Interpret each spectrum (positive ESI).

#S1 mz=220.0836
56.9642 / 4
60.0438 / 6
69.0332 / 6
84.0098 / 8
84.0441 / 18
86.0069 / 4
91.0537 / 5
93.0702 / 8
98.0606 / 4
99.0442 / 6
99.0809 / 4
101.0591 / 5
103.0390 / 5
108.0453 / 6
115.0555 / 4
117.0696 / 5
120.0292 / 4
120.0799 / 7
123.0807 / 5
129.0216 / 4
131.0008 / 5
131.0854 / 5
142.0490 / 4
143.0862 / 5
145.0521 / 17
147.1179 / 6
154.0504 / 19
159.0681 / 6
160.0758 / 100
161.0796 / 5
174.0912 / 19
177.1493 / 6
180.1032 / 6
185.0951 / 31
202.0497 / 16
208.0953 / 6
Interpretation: Fragments with one fitting formula: 84.0441 C4H6NO+, 60.0438 C2H6NO+. Often a marker: 84.0441 (glutamate or glutamine fragment); isomers are possible. Eluted at 18.9 min.

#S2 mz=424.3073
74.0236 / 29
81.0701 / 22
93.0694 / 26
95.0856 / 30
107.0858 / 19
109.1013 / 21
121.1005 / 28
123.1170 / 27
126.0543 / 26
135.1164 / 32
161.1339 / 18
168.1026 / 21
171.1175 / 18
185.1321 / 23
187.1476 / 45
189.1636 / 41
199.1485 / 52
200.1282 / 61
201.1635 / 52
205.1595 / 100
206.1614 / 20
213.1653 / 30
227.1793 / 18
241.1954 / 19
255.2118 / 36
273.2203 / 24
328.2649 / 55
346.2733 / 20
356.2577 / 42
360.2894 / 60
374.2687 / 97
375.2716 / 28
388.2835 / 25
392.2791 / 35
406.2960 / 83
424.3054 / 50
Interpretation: [M+H]+ of C24H41NO5; a weak lead is Brasilicardin C aglycone, COC(CC1C(C)=CCC2C1(C)CCC1C(C)(C)C(O)C(O)CC12C)C(N)C(=O)O or something close to it. Estimated probability 0.51. Eluted at 19.2 min.
Assigned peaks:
74.0236: C2H4NO2+
81.0701: C6H9+
93.0694: C7H9+
95.0856: C7H11+
107.0858: C8H11+
109.1013: C8H13+
121.1005: C9H13+
123.1170: C9H15+
126.0543: C6H8NO2+
135.1164: C10H15+
168.1026: C9H14NO2+
171.1175: C13H15+
185.1321: C14H17+
187.1476: C14H19+
189.1636: C14H21+
199.1485: C15H19+
200.1282: C10H18NO3+
201.1635: C15H21+
205.1595: C14H21O+
213.1653: C16H21+
227.1793: C17H23+
273.2203: C19H29O+
328.2649: C22H34NO+ loss of C2H8O4
346.2733: C22H36NO2+ loss of C2H6O3
356.2577: C23H34NO2+ loss of CH8O3
360.2894: C23H38NO2+ loss of CH2O2 + H2O
374.2687: C23H36NO3+ loss of CH6O2
388.2835: C24H38NO3+ loss of 2 H2O
392.2791: C23H38NO4+ loss of CH4O
406.2960: C24H40NO4+ loss of H2O
424.3054: C24H42NO5+ (precursor)
Candidates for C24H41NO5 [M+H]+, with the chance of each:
Brasilicardin C aglycone, COC(CC1C(C)=CCC2C1(C)CCC1C(C)(C)C(O)C(O)CC12C)C(N)C(=O)O (21%)
not listed (79%)

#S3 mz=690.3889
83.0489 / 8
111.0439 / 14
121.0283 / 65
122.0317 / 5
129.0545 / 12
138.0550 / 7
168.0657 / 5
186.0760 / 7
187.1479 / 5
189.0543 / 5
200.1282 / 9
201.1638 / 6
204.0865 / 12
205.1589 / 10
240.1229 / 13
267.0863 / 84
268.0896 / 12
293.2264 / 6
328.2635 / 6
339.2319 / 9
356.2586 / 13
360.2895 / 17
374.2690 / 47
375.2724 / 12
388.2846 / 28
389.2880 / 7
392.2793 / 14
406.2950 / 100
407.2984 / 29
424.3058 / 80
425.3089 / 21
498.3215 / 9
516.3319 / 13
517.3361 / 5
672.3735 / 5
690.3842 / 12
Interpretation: Ion C37H56NO11+, likely [M+H]+ of C37H55NO11; structure open. Estimated probability 0.87. Eluted at 19.2 min.
Assigned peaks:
83.0489: C5H7O+
111.0439: C6H7O2+
121.0283: C7H5O2+
129.0545: C6H9O3+
138.0550: C7H8NO2+
168.0657: C8H10NO3+
186.0760: C8H12NO4+
187.1479: C14H19+
189.0543: C11H9O3+
200.1282: C10H18NO3+
201.1638: C15H21+
204.0865: C8H14NO5+
205.1589: C14H21O+
240.1229: C12H18NO4+
267.0863: C13H15O6+
293.2264: C22H29+
328.2635: C22H34NO+
339.2319: C23H31O2+
356.2586: C23H34NO2+
360.2895: C23H38NO2+
374.2690: C23H36NO3+
388.2846: C24H38NO3+
392.2793: C23H38NO4+
406.2950: C24H40NO4+
424.3058: C24H42NO5+
498.3215: C30H44NO5+
516.3319: C30H46NO6+
672.3735: C37H54NO10+ loss of H2O
690.3842: C37H56NO11+ (precursor)

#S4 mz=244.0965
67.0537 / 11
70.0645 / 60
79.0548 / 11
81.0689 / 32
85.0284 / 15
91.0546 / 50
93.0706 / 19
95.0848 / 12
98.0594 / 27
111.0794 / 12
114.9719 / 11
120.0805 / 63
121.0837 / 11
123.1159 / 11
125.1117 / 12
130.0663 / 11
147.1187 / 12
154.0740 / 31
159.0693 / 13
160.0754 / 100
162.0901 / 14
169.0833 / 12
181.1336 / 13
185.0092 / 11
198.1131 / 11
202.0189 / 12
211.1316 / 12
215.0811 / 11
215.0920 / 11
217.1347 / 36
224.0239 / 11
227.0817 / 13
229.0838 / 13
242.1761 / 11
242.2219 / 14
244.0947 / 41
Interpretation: Ion C12H15NNaO3+, likely [M+Na]+ of C12H15NO3; structure open. Estimated probability 0.80. Eluted at 18.6 min.
Assigned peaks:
67.0537: C5H7+
70.0645: C4H8N+
79.0548: C6H7+
81.0689: C6H9+
85.0284: C4H5O2+
91.0546: C7H7+
93.0706: C7H9+
95.0848: C7H11+
98.0594: C5H8NO+
111.0794: C7H11O+
120.0805: C8H10N+
123.1159: C9H15+
130.0663: C9H8N+
160.0754: C10H10NO+ loss of C2H5NaO2
162.0901: C8H13NNaO+ loss of C4H2O2
215.0920: C11H14NNaO2+•
244.0947: C12H15NNaO3+ (precursor)

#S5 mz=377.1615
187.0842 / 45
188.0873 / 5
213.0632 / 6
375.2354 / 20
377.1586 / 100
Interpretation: Ion C19H22N4NaO3+, likely [M+Na]+ of C19H22N4O3; structure open. Class: Benzene and substituted derivatives. Another ion of the same compound would help confirm this. Estimated probability 0.89. Eluted at 19.3 min.
Assigned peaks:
187.0842: C9H12N2NaO+
213.0632: C10H10N2NaO2+
377.1586: C19H22N4NaO3+ (precursor)

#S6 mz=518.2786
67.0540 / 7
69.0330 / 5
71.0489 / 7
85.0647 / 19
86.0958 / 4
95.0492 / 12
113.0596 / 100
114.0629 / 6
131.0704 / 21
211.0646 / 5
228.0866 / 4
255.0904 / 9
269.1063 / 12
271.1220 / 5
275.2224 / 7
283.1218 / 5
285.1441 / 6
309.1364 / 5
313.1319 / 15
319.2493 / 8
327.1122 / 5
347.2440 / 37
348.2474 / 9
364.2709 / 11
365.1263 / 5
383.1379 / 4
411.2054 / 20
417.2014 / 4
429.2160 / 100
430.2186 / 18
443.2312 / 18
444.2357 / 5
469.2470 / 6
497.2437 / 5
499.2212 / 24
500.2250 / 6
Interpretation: Fragments with one fitting formula: 67.0540 C5H7+. Ranked ion formulas (unconfirmed): C28H40NO8+ (score 0.38, explains 86%). Eluted at 18.8 min.

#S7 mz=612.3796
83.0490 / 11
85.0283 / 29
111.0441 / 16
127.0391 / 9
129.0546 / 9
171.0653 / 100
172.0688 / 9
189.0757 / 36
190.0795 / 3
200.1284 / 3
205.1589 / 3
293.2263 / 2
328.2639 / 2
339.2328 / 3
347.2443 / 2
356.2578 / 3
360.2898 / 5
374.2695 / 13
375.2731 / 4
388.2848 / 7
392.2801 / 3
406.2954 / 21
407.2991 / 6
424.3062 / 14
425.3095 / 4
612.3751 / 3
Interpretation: Ion formula probably C32H54NO10+. Estimated probability 0.81. Eluted at 19.1 min.
Assigned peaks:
83.0490: C5H7O+
85.0283: C4H5O2+
111.0441: C6H7O2+
127.0391: C6H7O3+
129.0546: C6H9O3+
171.0653: C8H11O4+
189.0757: C8H13O5+
360.2898: C23H38NO2+
374.2695: C23H36NO3+
388.2848: C24H38NO3+
406.2954: C24H40NO4+
424.3062: C24H42NO5+
612.3751: C32H54NO10+ (precursor)

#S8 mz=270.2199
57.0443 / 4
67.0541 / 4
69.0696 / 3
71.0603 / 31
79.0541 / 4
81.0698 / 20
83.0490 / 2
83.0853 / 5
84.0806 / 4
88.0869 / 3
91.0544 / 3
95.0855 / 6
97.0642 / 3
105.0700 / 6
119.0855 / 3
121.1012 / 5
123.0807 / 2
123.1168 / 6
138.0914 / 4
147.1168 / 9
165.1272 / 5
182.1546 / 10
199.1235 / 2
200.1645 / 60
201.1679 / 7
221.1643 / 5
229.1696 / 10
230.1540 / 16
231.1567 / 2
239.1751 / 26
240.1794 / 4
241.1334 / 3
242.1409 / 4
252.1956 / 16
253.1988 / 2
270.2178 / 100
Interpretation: Precursor loses CH5N to 239.1751. Fragments with one fitting formula: 147.1168 C11H15+, 123.1168 C9H15+, 121.1012 C9H13+, 119.0855 C9H11+, 105.0700 C8H9+, 95.0855 C7H11+, 84.0806 C5H10N+, 83.0853 C6H11+, 81.0698 C6H9+, 79.0541 C6H7+, 69.0696 C5H9+, 67.0541 C5H7+, 57.0443 C2H5N2+. Ranked ion formulas (unconfirmed): C14H28N3O2+ (score 0.13, explains 73%). Eluted at 19.0 min.

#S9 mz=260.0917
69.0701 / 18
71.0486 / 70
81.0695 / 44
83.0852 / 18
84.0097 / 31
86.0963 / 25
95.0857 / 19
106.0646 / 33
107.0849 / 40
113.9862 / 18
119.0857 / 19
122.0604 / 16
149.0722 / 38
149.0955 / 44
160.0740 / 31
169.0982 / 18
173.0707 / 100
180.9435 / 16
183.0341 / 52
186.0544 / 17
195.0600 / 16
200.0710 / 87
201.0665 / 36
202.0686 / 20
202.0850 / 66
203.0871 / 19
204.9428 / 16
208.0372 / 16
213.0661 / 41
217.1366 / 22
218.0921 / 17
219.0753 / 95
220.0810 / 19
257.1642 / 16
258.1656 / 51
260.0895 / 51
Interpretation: Fragments with one fitting formula: 119.0857 C9H11+, 106.0646 C7H8N+, 95.0857 C7H11+, 81.0695 C6H9+, 69.0701 C5H9+. Eluted at 18.8 min.

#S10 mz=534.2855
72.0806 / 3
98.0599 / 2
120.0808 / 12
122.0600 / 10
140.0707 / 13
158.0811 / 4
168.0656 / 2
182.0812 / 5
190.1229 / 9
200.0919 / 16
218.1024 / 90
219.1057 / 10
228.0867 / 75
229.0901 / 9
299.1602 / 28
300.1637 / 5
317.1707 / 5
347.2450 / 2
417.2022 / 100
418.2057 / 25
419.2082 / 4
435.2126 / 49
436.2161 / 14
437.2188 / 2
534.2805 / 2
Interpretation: [M+H]+ of C27H39N3O8; a weak lead is CC(=O)OC1CCN(C(=O)C(N)C(C)C)C1C(CC(=O)O)OC(=O)C(Cc1ccccc1)NC(=O)C(C)C or something close to it. Class: Peptidomimetics. Estimated probability 0.52. Eluted at 19.3 min.
Assigned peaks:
120.0808: C8H10N+
122.0600: C7H8NO+
140.0707: C7H10NO2+
158.0811: C7H12NO3+
182.0812: C9H12NO3+
190.1229: C12H16NO+
200.0919: C9H14NO4+
218.1024: C9H16NO5+
228.0867: C10H14NO5+
299.1602: C14H23N2O5+
317.1707: C14H25N2O6+
417.2022: C22H29N2O6+
435.2126: C22H31N2O7+ loss of C5H9NO
534.2805: C27H40N3O8+ (precursor)
Candidates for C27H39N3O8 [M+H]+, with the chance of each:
CC(=O)OC1CCN(C(=O)C(N)C(C)C)C1C(CC(=O)O)OC(=O)C(Cc1ccccc1)NC(=O)C(C)C (40%)
not listed (60%)

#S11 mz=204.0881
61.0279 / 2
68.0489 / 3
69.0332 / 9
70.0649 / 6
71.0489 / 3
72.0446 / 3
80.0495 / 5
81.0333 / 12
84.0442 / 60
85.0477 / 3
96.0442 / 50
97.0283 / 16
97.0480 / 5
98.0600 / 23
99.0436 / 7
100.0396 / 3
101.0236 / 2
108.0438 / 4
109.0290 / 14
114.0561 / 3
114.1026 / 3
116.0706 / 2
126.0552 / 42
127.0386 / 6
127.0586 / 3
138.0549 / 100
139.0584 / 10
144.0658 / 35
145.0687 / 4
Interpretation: Composition C8H14NO5+; not identified further. Class: Organooxygen compounds. A better scan would help confirm this. Estimated probability 0.98. Eluted at 19.1 min.
Assigned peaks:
69.0332: C4H5O+
70.0649: C4H8N+
80.0495: C5H6N+
81.0333: C5H5O+
84.0442: C4H6NO+
96.0442: C5H6NO+
97.0283: C5H5O2+
98.0600: C5H8NO+
99.0436: C5H7O2+
109.0290: C6H5O2+ loss of C2H9NO3
126.0552: C6H8NO2+ loss of C2H6O3
127.0386: C6H7O3+ loss of C2H7NO2
138.0549: C7H8NO2+ loss of CH6O3
144.0658: C6H10NO3+ loss of C2H4O2

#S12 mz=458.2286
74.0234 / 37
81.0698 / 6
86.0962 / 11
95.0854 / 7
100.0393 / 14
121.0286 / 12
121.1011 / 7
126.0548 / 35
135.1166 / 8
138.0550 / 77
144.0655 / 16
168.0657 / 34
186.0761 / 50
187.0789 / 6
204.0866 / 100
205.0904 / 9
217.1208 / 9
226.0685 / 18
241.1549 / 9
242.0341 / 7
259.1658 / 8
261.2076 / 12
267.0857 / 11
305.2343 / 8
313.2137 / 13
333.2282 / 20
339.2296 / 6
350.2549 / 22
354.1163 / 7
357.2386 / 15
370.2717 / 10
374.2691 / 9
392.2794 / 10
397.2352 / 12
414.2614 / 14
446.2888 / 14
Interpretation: Ion formula probably C19H32N5O8+. Estimated probability 0.60. Eluted at 19.2 min.
Assigned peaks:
74.0234: C2H4NO2+
81.0698: C6H9+
86.0962: C5H12N+
95.0854: C7H11+
100.0393: C4H6NO2+
121.0286: C7H5O2+
121.1011: C9H13+
126.0548: C6H8NO2+
135.1166: C10H15+
138.0550: C7H8NO2+
144.0655: C6H10NO3+
168.0657: C8H10NO3+
186.0761: C8H12NO4+
204.0866: C8H14NO5+
241.1549: C12H21N2O3+
259.1658: C12H23N2O4+
267.0857: C13H15O6+
305.2343: C17H29N4O+
313.2137: C16H29N2O4+
333.2282: C18H29N4O2+
339.2296: C18H31N2O4+
357.2386: C16H31N5O4+•

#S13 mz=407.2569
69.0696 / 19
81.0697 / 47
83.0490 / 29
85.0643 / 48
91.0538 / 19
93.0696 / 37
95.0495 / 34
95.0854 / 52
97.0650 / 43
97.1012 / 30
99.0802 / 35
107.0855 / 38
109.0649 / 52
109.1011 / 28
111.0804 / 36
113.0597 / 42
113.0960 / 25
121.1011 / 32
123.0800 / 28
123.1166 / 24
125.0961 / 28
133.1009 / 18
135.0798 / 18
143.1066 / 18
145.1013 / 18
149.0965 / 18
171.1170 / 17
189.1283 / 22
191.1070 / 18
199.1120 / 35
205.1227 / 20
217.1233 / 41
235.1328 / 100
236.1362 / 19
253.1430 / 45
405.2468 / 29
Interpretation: Fragments with one fitting formula: 171.1170 C13H15+, 145.1013 C11H13+, 133.1009 C10H13+, 123.1166 C9H15+, 121.1011 C9H13+, 109.1011 C8H13+, 107.0855 C8H11+, 97.1012 C7H13+, 95.0854 C7H11+, 93.0696 C7H9+, 91.0538 C7H7+, 81.0697 C6H9+, 69.0696 C5H9+. Often a marker: 91.0538 (benzyl or tropylium); isomers are possible. Ranked ion formulas (unconfirmed): C22H35N2O5+ (score 0.18, explains 96%). Eluted at 18.7 min.

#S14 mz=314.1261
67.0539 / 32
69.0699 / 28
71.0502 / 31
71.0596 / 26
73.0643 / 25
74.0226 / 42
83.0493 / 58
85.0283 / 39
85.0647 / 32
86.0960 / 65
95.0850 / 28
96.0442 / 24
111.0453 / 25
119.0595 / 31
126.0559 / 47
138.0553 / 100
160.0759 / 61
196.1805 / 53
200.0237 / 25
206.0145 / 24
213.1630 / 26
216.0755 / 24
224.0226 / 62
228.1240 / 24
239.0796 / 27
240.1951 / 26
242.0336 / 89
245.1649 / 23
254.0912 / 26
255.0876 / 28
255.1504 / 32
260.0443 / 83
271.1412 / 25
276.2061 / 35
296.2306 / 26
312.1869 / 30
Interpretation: Precursor loses C3H2O3 to 228.1240, C8H13NO5 to 111.0453. Fragments with one fitting formula: 126.0559 C6H8NO2+, 111.0453 C6H7O2+, 95.0850 C7H11+, 86.0960 C5H12N+, 85.0283 C4H5O2+, 74.0226 C2H4NO2+, 71.0596 C3H7N2+, 71.0502 C4H7O+, 69.0699 C5H9+, 67.0539 C5H7+. Often a marker: 86.0960 (leucine or isoleucine immonium); isomers are possible. Eluted at 18.6 min.

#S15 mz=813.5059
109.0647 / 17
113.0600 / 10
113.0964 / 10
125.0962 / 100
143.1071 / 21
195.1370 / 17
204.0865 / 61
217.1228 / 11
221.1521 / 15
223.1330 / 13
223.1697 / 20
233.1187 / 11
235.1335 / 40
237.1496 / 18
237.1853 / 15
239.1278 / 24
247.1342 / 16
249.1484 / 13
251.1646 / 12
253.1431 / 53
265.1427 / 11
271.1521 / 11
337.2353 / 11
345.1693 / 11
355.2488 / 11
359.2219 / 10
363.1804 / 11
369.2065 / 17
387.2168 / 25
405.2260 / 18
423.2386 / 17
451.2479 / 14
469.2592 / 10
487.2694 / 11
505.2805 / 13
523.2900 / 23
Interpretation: Ion C43H73O14+, likely [M+H]+ of C43H72O14; structure open. Estimated probability 0.74. Eluted at 18.8 min.
Assigned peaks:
109.0647: C7H9O+
113.0600: C6H9O2+
113.0964: C7H13O+
125.0962: C8H13O+
143.1071: C8H15O2+
195.1370: C12H19O2+
217.1228: C14H17O2+
221.1521: C14H21O2+
223.1330: C13H19O3+
223.1697: C14H23O2+
233.1187: C14H17O3+
235.1335: C14H19O3+
237.1496: C14H21O3+
237.1853: C15H25O2+
239.1278: C13H19O4+
247.1342: C15H19O3+
249.1484: C15H21O3+
251.1646: C15H23O3+
253.1431: C14H21O4+
265.1427: C15H21O4+
337.2353: C20H33O4+
345.1693: C20H25O5+
355.2488: C20H35O5+
359.2219: C22H31O4+
363.1804: C20H27O6+
369.2065: C23H29O4+
387.2168: C23H31O5+
405.2260: C23H33O6+
423.2386: C23H35O7+
505.2805: C28H41O8+
523.2900: C28H43O9+

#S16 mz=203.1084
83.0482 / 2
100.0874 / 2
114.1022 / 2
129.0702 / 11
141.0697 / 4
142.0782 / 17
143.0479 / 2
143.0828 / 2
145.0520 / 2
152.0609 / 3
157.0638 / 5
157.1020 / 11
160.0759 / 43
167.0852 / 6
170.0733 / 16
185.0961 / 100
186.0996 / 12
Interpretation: Ion C13H15O2+, likely [M+H]+ of C13H14O2; structure open. Estimated probability 0.81. Eluted at 18.5 min.
Assigned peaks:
129.0702: C10H9+ loss of C3H6O2
142.0782: C11H10+•
157.0638: C11H9O+ loss of C2H6O
157.1020: C12H13+ loss of CH2O2
167.0852: C13H11+ loss of 2 H2O
170.0733: C12H10O+•
185.0961: C13H13O+ loss of H2O

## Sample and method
Species: Nocardia
Mass spectrometer: maXis
Study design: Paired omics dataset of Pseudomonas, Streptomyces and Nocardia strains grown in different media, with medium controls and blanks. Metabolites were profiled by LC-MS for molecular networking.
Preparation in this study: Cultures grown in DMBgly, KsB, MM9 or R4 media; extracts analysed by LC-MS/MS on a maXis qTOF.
Strain: IFM0406
Medium: MM9
Data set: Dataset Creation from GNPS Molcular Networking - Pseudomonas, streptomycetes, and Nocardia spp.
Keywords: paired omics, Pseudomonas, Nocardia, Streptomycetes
